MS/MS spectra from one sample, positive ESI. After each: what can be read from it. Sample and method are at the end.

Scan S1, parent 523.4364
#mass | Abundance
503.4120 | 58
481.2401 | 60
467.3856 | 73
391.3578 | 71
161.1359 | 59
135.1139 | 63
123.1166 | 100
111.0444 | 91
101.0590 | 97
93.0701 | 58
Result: Ion formula probably C32H59O5+. This scan alone may not settle the call. tR 556 s.

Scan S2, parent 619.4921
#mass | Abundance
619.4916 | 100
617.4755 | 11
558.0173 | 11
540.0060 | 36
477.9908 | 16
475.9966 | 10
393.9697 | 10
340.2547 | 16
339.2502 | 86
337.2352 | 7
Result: Ion formula probably C36H68NaO6+. Another ion of the same compound would help confirm this. tR 593 s.

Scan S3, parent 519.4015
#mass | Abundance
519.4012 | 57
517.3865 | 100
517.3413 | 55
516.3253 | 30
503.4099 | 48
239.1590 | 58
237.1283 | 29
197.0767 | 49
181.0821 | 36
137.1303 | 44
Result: Ion formula probably C32H55O5+. This scan alone may not settle the call. tR 576 s.

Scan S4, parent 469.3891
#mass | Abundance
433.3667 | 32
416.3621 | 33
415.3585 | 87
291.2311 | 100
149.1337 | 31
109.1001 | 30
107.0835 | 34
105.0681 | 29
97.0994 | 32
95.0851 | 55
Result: Ion formula probably C28H53O5+. This scan alone may not settle the call. Estimated probability 0.75. tR 541 s.
Annotated peaks: m/z 95.0851 C7H11+; m/z 97.0994 C7H13+; m/z 105.0681 C8H9+; m/z 107.0835 C8H11+; m/z 109.1001 C8H13+; m/z 433.3667 C28H49O3+

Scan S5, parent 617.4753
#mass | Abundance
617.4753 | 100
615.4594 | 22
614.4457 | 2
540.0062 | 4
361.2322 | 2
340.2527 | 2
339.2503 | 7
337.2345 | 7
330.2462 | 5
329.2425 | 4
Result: Ion formula probably C36H66NaO6+. This scan alone may not settle the call. tR 573 s.

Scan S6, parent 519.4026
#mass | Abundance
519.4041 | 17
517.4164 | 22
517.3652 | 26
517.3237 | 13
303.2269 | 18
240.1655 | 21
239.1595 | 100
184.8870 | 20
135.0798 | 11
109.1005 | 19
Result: Ion formula probably C32H55O5+. This scan alone may not settle the call. Much of the strong signal is not assigned to this ion. tR 580 s.

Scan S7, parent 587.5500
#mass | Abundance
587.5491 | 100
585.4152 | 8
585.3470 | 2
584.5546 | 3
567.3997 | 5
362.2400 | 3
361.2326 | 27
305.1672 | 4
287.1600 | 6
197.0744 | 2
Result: The ion is C36H72N2NaO2+. Another ion of the same compound would help confirm this. tR 556 s.

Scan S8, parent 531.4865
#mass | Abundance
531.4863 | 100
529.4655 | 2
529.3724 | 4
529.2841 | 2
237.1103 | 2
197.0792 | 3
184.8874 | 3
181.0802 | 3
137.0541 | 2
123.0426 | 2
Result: The ion is C32H64N2NaO2+. Another ion of the same compound would help confirm this. tR 672 s.

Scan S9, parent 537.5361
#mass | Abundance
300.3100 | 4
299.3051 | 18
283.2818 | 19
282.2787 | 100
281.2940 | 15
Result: Tentatively N-[2-(hexadecanoylamino)ethyl]hexadecanamide, CCCCCCCCCCCCCCCC(=O)NCCNC(=O)CCCCCCCCCCCCCCC or a related isomer (C34H68N2O2, [M+H]+). Class: Fatty Acyls. Estimated probability 0.68. tR 719 s.
Ranked candidates for C34H68N2O2 [M+H]+: 0.68 N-[2-(hexadecanoylamino)ethyl]hexadecanamide, CCCCCCCCCCCCCCCC(=O)NCCNC(=O)CCCCCCCCCCCCCCC; 0.32 none of these
Annotated peaks: m/z 281.2940 C18H37N2+; m/z 282.2787 C18H36NO+; m/z 299.3051 C18H39N2O+

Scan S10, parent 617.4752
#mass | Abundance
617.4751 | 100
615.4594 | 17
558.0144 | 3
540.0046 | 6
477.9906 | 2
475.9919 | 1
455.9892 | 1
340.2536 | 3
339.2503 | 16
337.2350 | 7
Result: Likely formula C36H66O6 ([M+Na]+, ion C36H66NaO6+). tR 575 s.

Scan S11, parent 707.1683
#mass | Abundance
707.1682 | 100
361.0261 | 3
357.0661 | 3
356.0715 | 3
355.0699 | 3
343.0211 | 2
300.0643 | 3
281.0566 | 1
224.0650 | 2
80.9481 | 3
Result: Reads as siloxane background ion. This scan alone may not settle the call. Estimated probability 0.93. tR 604 s.

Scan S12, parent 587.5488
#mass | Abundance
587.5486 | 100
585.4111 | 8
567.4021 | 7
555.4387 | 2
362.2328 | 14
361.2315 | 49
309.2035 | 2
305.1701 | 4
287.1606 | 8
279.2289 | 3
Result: The ion is C36H72N2NaO2+. Another ion of the same compound would help confirm this. tR 557 s.

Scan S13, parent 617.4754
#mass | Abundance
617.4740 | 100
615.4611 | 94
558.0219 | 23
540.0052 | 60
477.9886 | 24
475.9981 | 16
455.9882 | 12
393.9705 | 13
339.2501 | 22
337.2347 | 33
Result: Ion formula probably C36H66NaO6+. This scan alone may not settle the call. tR 568 s.

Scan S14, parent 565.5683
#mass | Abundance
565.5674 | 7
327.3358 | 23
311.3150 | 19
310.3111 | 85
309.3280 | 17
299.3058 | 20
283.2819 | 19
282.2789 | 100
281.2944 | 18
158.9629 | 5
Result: Ion formula probably C36H73N2O2+. This spectrum alone may not be enough to confirm it. Estimated probability 0.56. tR 788 s.
Ranked candidates for C36H72N2O2 [M+H]+: 0.08 N-[2-(hexadecanoylamino)ethyl]octadecanamide, CCCCCCCCCCCCCCCCCC(=O)NCCNC(=O)CCCCCCCCCCCCCCC; 0.04 CCCCCCCCCCCCCCCC(=O)NCCN(CC)C(=O)CCCCCCCCCCCCCCC (in silico); 0.88 none of these
Annotated peaks: m/z 281.2944 C18H37N2+; m/z 282.2789 C18H36NO+; m/z 299.3058 C18H39N2O+; m/z 327.3358 C20H43N2O+; m/z 565.5674 C36H73N2O2+ (precursor)

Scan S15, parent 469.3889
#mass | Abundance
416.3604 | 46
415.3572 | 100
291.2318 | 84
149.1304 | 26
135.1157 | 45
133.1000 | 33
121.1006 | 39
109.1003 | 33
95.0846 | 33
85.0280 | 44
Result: Ion formula probably C28H53O5+. This scan alone may not settle the call. Estimated probability 0.67. tR 539 s.
Annotated peaks: m/z 85.0280 C4H5O2+; m/z 95.0846 C7H11+; m/z 109.1003 C8H13+; m/z 121.1006 C9H13+; m/z 133.1000 C10H13+; m/z 135.1157 C10H15+; m/z 149.1304 C11H17+; m/z 415.3572 C28H47O2+

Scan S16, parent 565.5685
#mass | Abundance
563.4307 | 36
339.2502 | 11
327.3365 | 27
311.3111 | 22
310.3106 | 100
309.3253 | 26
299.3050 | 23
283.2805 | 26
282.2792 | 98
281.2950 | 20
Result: Tentatively N-[2-(hexadecanoylamino)ethyl]octadecanamide, CCCCCCCCCCCCCCCCCC(=O)NCCNC(=O)CCCCCCCCCCCCCCC or a related isomer (C36H72N2O2, [M+H]+). Class: Fatty Acyls. Estimated probability 0.52. tR 563 s.
Ranked candidates for C36H72N2O2 [M+H]+: 0.42 N-[2-(hexadecanoylamino)ethyl]octadecanamide, CCCCCCCCCCCCCCCCCC(=O)NCCNC(=O)CCCCCCCCCCCCCCC; 0.58 none of these
Annotated peaks: m/z 281.2950 C18H37N2+; m/z 282.2792 C18H36NO+; m/z 299.3050 C18H39N2O+; m/z 309.3253 C20H41N2+; m/z 310.3106 C20H40NO+; m/z 327.3365 C20H43N2O+

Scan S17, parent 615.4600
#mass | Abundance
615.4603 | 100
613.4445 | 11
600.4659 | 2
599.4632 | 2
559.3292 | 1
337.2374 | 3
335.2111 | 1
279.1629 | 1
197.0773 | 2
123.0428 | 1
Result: Likely formula C36H64O6 ([M+Na]+, ion C36H64NaO6+). tR 554 s.

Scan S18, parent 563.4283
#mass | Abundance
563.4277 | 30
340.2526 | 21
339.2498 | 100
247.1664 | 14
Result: Ion formula probably C32H60NaO6+. Estimated probability 0.59. tR 545 s.

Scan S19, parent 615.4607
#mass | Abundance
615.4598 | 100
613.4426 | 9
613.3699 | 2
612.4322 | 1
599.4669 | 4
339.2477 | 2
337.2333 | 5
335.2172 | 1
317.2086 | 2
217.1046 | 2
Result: Likely formula C36H64O6 ([M+Na]+, ion C36H64NaO6+). tR 556 s.

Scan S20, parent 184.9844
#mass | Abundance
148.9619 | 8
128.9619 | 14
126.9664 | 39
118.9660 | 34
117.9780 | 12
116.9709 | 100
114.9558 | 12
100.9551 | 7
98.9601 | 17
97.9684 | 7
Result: Reads as inorganic or metal-containing ion. Estimated probability 0.80. tR 795 s.

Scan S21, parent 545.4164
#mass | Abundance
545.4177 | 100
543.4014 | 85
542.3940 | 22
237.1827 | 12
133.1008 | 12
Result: Ion formula probably C32H58NaO5+. Another ion of the same compound would help confirm this. tR 562 s.

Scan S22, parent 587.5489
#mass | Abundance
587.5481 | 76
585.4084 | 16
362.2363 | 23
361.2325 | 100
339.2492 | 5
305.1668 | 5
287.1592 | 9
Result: Ion formula probably C36H72N2NaO2+. Another ion of the same compound would help confirm this. Much of the strong signal is not assigned to this ion. tR 551 s.

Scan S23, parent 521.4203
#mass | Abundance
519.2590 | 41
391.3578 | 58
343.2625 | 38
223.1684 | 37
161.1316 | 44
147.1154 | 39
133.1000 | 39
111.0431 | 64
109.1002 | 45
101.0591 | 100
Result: Ion formula probably C32H57O5+. This scan alone may not settle the call. Estimated probability 0.87. tR 538 s.
Annotated peaks: m/z 101.0591 C5H9O2+; m/z 109.1002 C8H13+; m/z 111.0431 C6H7O2+; m/z 133.1000 C10H13+; m/z 147.1154 C11H15+; m/z 161.1316 C12H17+; m/z 223.1684 C14H23O2+

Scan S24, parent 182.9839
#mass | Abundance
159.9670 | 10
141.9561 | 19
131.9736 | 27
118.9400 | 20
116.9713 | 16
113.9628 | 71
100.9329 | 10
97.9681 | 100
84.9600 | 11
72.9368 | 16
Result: Reads as inorganic or metal-containing ion. Estimated probability 0.80. tR 809 s.

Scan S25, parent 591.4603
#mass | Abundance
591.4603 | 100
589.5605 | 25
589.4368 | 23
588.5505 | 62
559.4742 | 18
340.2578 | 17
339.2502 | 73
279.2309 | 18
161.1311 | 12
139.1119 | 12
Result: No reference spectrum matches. No confident formula. Fragments with one fitting formula: 161.1311 C12H17+, 139.1119 C9H15O+. tR 569 s.

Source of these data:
Species: Homo sapiens
Mass spectrometer: maXis
Preparation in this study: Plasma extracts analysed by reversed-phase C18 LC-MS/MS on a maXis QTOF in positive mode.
Material: blood plasma
Method: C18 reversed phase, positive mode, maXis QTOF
Study: ONR - Human-Plasma - QTOF
Tags: human, plasma
